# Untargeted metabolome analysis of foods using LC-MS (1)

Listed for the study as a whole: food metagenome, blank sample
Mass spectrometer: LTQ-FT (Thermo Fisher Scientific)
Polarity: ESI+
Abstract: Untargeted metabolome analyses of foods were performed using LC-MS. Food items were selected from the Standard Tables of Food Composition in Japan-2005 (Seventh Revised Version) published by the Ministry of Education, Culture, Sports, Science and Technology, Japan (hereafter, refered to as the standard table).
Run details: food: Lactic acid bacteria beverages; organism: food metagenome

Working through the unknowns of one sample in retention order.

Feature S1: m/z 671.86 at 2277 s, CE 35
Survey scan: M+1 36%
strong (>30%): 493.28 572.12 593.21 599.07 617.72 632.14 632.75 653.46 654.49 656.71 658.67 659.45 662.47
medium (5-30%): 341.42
Reads as multiply charged ion. This ion alone may not settle the call.

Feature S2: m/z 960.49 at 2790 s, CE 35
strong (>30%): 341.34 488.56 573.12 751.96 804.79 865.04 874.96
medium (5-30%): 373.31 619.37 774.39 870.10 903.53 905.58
Reads as multiply charged ion. This ion alone may not settle the call. The spectrum may be mixed.

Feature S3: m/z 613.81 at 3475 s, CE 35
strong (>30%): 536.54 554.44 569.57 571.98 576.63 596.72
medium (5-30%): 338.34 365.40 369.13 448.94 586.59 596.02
Reads as inorganic or metal-containing ion.

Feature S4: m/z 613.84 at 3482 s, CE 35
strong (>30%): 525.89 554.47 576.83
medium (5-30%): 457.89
Reads as inorganic or metal-containing ion.

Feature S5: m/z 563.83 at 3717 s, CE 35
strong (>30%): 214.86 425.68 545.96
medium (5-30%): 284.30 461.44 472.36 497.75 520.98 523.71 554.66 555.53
Reads as inorganic or metal-containing ion.

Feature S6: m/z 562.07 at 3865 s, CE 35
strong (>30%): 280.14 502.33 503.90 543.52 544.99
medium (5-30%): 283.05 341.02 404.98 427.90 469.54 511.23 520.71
Reads as inorganic or metal-containing ion.

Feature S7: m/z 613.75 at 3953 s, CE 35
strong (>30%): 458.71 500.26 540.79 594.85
Reads as inorganic or metal-containing ion.

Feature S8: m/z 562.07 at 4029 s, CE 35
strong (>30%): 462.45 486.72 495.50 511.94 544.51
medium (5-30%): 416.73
Reads as inorganic or metal-containing ion.

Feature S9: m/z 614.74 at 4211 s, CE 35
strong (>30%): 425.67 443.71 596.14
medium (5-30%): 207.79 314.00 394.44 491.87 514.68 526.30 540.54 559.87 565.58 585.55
Reads as inorganic or metal-containing ion.

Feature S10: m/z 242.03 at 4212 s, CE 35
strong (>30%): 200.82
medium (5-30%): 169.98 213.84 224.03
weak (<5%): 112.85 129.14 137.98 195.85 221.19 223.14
Reads as inorganic or metal-containing ion.

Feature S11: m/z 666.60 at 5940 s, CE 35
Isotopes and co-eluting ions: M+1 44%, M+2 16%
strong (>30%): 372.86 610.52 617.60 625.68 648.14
Reads as inorganic or metal-containing ion.

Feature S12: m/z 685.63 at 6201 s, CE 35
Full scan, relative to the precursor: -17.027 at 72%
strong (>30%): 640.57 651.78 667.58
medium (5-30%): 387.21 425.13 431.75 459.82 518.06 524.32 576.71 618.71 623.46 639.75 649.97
Reads as inorganic or metal-containing ion.

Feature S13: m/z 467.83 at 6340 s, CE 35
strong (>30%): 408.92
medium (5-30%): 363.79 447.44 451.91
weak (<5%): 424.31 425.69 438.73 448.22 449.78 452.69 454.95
Reads as inorganic or metal-containing ion.

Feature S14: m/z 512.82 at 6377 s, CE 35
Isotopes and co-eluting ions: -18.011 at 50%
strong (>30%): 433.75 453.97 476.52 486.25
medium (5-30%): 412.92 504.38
Reads as inorganic or metal-containing ion.

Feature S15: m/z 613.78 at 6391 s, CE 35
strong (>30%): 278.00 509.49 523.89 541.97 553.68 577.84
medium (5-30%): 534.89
Reads as inorganic or metal-containing ion.

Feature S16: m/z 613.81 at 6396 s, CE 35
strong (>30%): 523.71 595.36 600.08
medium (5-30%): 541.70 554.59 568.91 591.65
Reads as inorganic or metal-containing ion.

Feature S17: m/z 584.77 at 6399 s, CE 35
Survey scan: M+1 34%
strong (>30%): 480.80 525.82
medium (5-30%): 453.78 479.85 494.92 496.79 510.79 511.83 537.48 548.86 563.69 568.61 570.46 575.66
Reads as inorganic or metal-containing ion.
